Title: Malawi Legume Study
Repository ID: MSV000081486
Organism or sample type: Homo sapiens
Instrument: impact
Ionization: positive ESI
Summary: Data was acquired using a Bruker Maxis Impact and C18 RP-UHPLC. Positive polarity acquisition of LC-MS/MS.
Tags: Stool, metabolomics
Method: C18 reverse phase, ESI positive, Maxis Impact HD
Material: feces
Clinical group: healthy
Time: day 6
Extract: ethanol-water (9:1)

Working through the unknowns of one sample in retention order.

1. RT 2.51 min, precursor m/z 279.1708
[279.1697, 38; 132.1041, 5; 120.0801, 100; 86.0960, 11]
[M+H]+ of C15H22N2O3; a weak lead is H-Phe-Leu-OH, CC(C)CC(NC(=O)C(N)Cc1ccccc1)C(=O)O or something close to it.
Peaks:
86.0960 = C5H12N+
120.0801 = C8H10N+
279.1697 = C15H23N2O3+ precursor

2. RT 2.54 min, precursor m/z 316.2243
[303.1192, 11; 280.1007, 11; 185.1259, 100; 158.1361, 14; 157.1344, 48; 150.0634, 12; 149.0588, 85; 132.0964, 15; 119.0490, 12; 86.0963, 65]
Ion C15H30N3O4+, likely [M+H]+ of C15H29N3O4; structure open. A better scan would help confirm this.
Peaks:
86.0963 = C5H12N+
119.0490 = C8H7O+
157.1344 = C8H17N2O+
Chance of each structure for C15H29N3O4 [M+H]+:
Ala-Leu-Leu, CC(C)CC(NC(=O)C(CC(C)C)NC(=O)C(C)N)C(=O)O 0.10
Ala-Leu-Ile, CCC(C)C(NC(=O)C(CC(C)C)NC(=O)C(C)N)C(=O)O 0.04
Ala-Ile-Ile, CCC(C)C(NC(=O)C(NC(=O)C(C)N)C(C)CC)C(=O)O 0.03
Ala-Ile-Leu, CCC(C)C(NC(=O)C(C)N)C(=O)NC(CC(C)C)C(=O)O 0.03
none of these 0.80

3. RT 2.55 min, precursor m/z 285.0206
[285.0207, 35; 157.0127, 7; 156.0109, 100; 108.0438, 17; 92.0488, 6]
[M+H]+ of C10H9ClN4O2S; best candidate, uncertain: Sulfachloropyridazine, Nc1ccc(S(=O)(=O)Nc2ccc(Cl)nn2)cc1. A better scan would help confirm this.
Peaks:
92.0488 = C6H6N+
108.0438 = C6H6NO+
156.0109 = C6H6NO2S+
285.0207 = C10H10ClN4O2S+ precursor
Chance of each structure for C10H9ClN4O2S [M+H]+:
Sulfachloropyridazine, Nc1ccc(S(=O)(=O)Nc2ccc(Cl)nn2)cc1 0.52
Sulfaclozine, Nc1ccc(S(=O)(=O)Nc2cncc(Cl)n2)cc1 0.34
sulfachlorpyrazine, Nc1ccc(S(=O)(=O)Nc2cnc(Cl)cn2)cc1 0.03
none of these 0.11

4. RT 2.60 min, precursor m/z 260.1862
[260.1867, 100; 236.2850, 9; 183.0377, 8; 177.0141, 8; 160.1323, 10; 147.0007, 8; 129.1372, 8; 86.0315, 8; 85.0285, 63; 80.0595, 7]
Best ion formula, uncertain: C13H26NO4+.

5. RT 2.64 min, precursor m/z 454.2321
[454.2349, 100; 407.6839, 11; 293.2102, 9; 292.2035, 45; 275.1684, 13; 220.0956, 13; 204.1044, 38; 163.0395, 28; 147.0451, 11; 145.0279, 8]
Best ion formula, uncertain: C25H32N3O5+.

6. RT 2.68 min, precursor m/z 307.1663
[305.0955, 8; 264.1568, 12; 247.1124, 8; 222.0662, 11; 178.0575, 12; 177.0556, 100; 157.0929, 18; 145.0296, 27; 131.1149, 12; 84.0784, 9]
[M+H]+ of C16H22N2O4; a weak lead is COc1cc(C=CC(=O)NCCCCNC(C)=O)ccc1O or something close to it.
Peaks:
145.0296 = C9H5O2+
177.0556 = C10H9O3+
Chance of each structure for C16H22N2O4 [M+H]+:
COc1cc(C=CC(=O)NCCCCNC(C)=O)ccc1O 0.22
none of these 0.78

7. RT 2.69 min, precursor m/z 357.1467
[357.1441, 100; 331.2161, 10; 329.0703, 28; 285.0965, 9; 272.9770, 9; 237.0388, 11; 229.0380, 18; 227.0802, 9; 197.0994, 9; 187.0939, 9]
Best ion formula, uncertain: C19H21N2O5+. A better scan would help confirm this.

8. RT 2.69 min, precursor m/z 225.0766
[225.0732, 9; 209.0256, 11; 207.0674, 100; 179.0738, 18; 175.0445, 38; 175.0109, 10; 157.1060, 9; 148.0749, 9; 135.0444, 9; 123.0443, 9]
Ion C11H13O5+, likely [M+H]+ of C11H12O5; structure open.

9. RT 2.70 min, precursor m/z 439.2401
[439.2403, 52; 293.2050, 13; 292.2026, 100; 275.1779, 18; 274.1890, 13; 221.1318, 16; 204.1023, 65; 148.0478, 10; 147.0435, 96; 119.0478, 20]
Best ion formula, uncertain: C25H32N3O4+. What was isolated is the M+1 isotope of that ion.

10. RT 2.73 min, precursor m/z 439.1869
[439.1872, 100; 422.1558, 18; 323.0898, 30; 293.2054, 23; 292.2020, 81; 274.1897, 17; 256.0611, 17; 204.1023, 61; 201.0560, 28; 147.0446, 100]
Ion C24H27N2O6+, likely [M+H]+ of C24H26N2O6; structure open. A better scan would help confirm this.
Peaks:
147.0446 = C9H7O2+
201.0560 = C12H9O3+
204.1023 = C12H14NO2+
256.0611 = C14H10NO4+
323.0898 = C19H15O5+
439.1872 = C24H27N2O6+ precursor

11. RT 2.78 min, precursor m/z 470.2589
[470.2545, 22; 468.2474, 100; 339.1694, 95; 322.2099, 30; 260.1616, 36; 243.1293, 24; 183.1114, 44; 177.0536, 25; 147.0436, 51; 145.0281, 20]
Best ion formula, uncertain: C21H36N5O7+. A better scan would help confirm this.
Peaks:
145.0281 = C9H5O2+
147.0436 = C9H7O2+
243.1293 = C6H19N4O6+
260.1616 = C11H22N3O4+
322.2099 = C12H28N5O5+

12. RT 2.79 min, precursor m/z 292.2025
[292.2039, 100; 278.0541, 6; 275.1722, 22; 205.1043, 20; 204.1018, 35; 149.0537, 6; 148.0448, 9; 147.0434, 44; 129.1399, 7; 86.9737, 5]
Best ion formula, uncertain: C16H26N3O2+. Possibly formed in the source.

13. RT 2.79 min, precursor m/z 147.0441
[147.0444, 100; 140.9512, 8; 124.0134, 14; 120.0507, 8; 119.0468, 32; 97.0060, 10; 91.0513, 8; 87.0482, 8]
Best ion formula, uncertain: C9H7O2+. A better scan would help confirm this.

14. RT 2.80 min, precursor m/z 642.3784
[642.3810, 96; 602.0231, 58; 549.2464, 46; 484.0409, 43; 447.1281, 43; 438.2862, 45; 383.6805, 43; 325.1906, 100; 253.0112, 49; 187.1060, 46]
Best ion formula, uncertain: C29H52N7O9+. A better scan would help confirm this. Much of the strong signal is not assigned to this ion.

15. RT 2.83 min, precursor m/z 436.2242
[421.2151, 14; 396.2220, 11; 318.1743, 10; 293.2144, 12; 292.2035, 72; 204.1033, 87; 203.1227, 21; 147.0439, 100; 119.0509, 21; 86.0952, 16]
Ion C25H30N3O4+, likely [M+H]+ of C25H29N3O4; structure open.
Peaks:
86.0952 = C5H12N+
147.0439 = C9H7O2+
204.1033 = C12H14NO2+

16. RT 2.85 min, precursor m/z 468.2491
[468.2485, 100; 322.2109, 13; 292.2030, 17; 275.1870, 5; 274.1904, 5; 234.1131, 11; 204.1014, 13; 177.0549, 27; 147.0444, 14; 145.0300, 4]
[M+H]+ of C26H33N3O5; a weak lead is COc1cc(C=CC(=O)NCCCCNCCCNC(=O)C=Cc2ccc(O)cc2)ccc1O or something close to it.
Peaks:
147.0444 = C9H7O2+
177.0549 = C10H9O3+
204.1014 = C12H14NO2+
234.1131 = C13H16NO3+
274.1904 = C16H24N3O+
275.1870 = C14H27O5+
292.2030 = C16H26N3O2+
322.2109 = C17H28N3O3+
468.2485 = C26H34N3O5+ precursor
Chance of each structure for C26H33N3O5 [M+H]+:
COc1cc(C=CC(=O)N(CCCCN)CCCNC(=O)C=Cc2ccc(O)cc2)ccc1O 0.08
COc1cc(C=CC(=O)NCCCNCCCCNC(=O)C=Cc2ccc(O)cc2)ccc1O 0.06
COc1cc(C=CC(=O)NCCCCNCCCNC(=O)C=Cc2ccc(O)cc2)ccc1O 0.06
COc1cc(C=CC(=O)NCCCN(CCCCN)C(=O)C=Cc2ccc(O)cc2)ccc1O 0.03
none of these 0.77

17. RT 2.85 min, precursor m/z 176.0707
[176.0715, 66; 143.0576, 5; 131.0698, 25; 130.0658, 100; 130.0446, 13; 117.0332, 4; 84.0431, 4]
Ion C10H10NO2+, likely [M+H]+ of C10H9NO2; structure open.
Peaks:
117.0332 = C8H5O+
130.0658 = C9H8N+
176.0715 = C10H10NO2+ precursor
Chance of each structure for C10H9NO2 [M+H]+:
Indole-3-acetic acid, O=C(O)Cc1c[nH]c2ccccc12 0.31
Indole-2-acetic acid, O=C(O)Cc1cc2ccccc2[nH]1 0.12
none of these 0.57

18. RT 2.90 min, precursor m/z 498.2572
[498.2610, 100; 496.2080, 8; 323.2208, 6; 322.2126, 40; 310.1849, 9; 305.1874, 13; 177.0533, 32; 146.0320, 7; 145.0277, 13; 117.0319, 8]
[M+H]+ of C27H35N3O6; a weak lead is Di-feruloyl-spermidine, COc1cc(C=CC(=O)NCCCCNCCCNC(=O)C=Cc2ccc(O)c(OC)c2)ccc1O or something close to it.
Peaks:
145.0277 = C9H5O2+
305.1874 = C17H25N2O3+
322.2126 = C17H28N3O3+
323.2208 = C19H31O4+
498.2610 = C27H36N3O6+ precursor
Chance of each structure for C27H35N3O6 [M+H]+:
Di-feruloyl-spermidine, COc1cc(C=CC(=O)NCCCCNCCCNC(=O)C=Cc2ccc(O)c(OC)c2)ccc1O 0.34
none of these 0.66

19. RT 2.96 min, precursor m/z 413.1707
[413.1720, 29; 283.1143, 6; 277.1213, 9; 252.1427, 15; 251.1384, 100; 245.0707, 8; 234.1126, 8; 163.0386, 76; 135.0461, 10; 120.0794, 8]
[M+H]+ of C22H24N2O6; best candidate, uncertain: Dicaffeoylputrescine, O=C(C=Cc1ccc(O)c(O)c1)NCCCCNC(=O)C=Cc1ccc(O)c(O)c1.
Peaks:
163.0386 = C9H7O3+
234.1126 = C13H16NO3+
251.1384 = C13H19N2O3+
277.1213 = C19H17O2+
283.1143 = C21H15O+
413.1720 = C22H25N2O6+ precursor
Chance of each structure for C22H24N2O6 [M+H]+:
Dicaffeoylputrescine, O=C(C=Cc1ccc(O)c(O)c1)NCCCCNC(=O)C=Cc1ccc(O)c(O)c1 0.58
none of these 0.42

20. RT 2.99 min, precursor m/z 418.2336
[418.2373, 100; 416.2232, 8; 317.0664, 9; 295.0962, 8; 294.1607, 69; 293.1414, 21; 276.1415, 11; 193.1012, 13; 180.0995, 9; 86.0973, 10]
Best ion formula, uncertain: C23H28N7O+. A better scan would help confirm this.
Peaks:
86.0973 = C5H12N+
193.1012 = C15H13+
293.1414 = C17H17N4O+
294.1607 = C18H20N3O+
418.2373 = C23H28N7O+ precursor
Chance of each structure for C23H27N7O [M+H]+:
O=C1NCC2(CCCC2)n2c1cc1cnc(Nc3ccc(N4CCCCC4)cn3)nc12 0.13
[C-]#[N+]c1c(C2CCNCC2)cc(Nc2cc(C)[nH]n2)nc1NCCOc1ccccc1 0.05
none of these 0.82

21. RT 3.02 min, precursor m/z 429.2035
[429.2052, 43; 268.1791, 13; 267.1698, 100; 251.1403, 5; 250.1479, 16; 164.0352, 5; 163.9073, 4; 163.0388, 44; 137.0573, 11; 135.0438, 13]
Unknown.

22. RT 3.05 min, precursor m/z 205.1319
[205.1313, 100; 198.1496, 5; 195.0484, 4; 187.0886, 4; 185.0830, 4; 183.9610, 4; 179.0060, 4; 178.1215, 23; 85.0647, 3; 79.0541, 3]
Composition C10H18N2NaO+; not identified further. A better scan would help confirm this.

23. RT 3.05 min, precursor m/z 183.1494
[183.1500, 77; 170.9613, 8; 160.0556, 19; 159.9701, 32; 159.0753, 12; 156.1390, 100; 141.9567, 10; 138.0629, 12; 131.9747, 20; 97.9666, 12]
Best ion formula, uncertain: C10H19N2O+.

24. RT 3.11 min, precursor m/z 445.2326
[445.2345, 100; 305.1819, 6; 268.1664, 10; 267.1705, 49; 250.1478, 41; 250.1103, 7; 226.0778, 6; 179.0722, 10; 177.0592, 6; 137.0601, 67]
Composition C24H33N2O6+; not identified further. A better scan would help confirm this.
Peaks:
137.0601 = C8H9O2+
267.1705 = C14H23N2O3+
445.2345 = C24H33N2O6+ precursor
Chance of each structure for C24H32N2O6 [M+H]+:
JBIR-94, COc1cc(CCC(=O)NCCCCNC(=O)CCc2ccc(O)c(OC)c2)ccc1O 0.33
none of these 0.67

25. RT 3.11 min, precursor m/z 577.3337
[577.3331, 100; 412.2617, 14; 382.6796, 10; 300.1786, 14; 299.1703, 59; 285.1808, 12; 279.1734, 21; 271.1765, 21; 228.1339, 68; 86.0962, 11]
Best ion formula, uncertain: C28H45N6O7+. A better scan would help confirm this.
Peaks:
86.0962 = C5H12N+
228.1339 = C10H18N3O3+
271.1765 = C12H23N4O3+
279.1734 = C20H23O+
299.1703 = C13H23N4O4+
412.2617 = C24H34N3O3+
577.3331 = C28H45N6O7+ precursor
Chance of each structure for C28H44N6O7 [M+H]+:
CCC(C)C(NC(=O)C(N)CCC(N)=O)C(=O)NCC(=O)NC(CC(C)C)C(=O)NC(Cc1ccccc1)C(=O)O 0.05
CCC(C)C(N)C(=O)NC(C)C(=O)NC(CC(N)=O)C(=O)NC(CC(C)C)C(=O)NC(Cc1ccccc1)C(=O)O (in silico) 0.03
CCC(C)C(NC(=O)C(C)NC(=O)C(CC(C)C)NC(=O)C(N)CC(N)=O)C(=O)NC(Cc1ccccc1)C(=O)O (in silico) 0.03
none of these 0.89

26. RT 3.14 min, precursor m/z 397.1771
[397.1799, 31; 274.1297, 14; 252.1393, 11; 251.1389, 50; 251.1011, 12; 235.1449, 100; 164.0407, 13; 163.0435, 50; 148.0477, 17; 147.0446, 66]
Ion C22H25N2O5+, likely [M+H]+ of C22H24N2O5; structure open.
Peaks:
147.0446 = C9H7O2+
235.1449 = C13H19N2O2+
251.1011 = C12H15N2O4+
251.1389 = C13H19N2O3+
397.1799 = C22H25N2O5+ precursor
Chance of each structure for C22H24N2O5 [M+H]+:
O=C(C=Cc1ccc(O)cc1)NCCCCNC(=O)C=Cc1ccc(O)c(O)c1 0.39
O=C(C=Cc1cccc(O)c1)NCCCCNC(=O)C=Cc1ccc(O)c(O)c1 (in silico) 0.04
none of these 0.57

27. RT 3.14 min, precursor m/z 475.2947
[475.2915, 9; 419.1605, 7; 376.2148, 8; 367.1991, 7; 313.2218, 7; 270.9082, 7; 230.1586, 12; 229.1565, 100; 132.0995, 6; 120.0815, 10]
Best ion formula, uncertain: C25H39N4O5+. A better scan would help confirm this.
Peaks:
120.0815 = C8H10N+
229.1565 = C11H21N2O3+
313.2218 = C15H29N4O3+
475.2915 = C25H39N4O5+ precursor

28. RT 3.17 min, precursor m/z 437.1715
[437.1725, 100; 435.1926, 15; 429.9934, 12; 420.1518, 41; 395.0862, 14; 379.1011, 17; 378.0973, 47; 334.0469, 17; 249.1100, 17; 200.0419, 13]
Best ion formula, uncertain: C24H25N2O6+. A better scan would help confirm this.

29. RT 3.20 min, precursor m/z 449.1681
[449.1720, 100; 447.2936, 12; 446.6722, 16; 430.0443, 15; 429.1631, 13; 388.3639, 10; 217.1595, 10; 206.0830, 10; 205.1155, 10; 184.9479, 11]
Composition C23H26N2NaO6+; not identified further. Another ion of the same compound would help confirm this.

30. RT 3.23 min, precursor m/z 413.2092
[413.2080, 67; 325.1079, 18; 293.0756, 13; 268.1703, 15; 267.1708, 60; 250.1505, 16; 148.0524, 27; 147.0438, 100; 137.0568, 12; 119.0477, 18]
Ion C23H29N2O5+, likely [M+H]+ of C23H28N2O5; structure open. A better scan would help confirm this.
Peaks:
137.0568 = C3H9N2O4+
147.0438 = C9H7O2+
267.1708 = C14H23N2O3+
268.1703 = C18H22NO+
325.1079 = C19H17O5+
413.2080 = C23H29N2O5+ precursor

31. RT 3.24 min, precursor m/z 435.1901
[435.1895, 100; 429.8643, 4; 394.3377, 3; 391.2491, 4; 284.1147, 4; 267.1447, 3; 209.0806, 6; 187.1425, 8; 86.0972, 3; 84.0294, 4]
Best ion formula, uncertain: C23H28N2NaO5+. Another ion of the same compound would help confirm this.

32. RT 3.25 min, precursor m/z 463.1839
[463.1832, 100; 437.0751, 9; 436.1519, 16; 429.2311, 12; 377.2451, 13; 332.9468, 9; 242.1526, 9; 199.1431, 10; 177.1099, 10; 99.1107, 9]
Composition C24H28N2NaO6+; not identified further. Another ion of the same compound would help confirm this.

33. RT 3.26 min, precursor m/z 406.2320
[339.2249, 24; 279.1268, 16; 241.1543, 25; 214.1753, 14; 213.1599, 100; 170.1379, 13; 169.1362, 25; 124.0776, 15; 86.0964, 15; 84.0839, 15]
Fragments with one fitting formula: 86.0964 C5H12N+.

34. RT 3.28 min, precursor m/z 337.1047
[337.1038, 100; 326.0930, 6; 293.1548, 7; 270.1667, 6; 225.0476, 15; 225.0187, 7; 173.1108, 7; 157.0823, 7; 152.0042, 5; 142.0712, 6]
Best ion formula, uncertain: C18H18NaO5+. Another ion of the same compound would help confirm this.
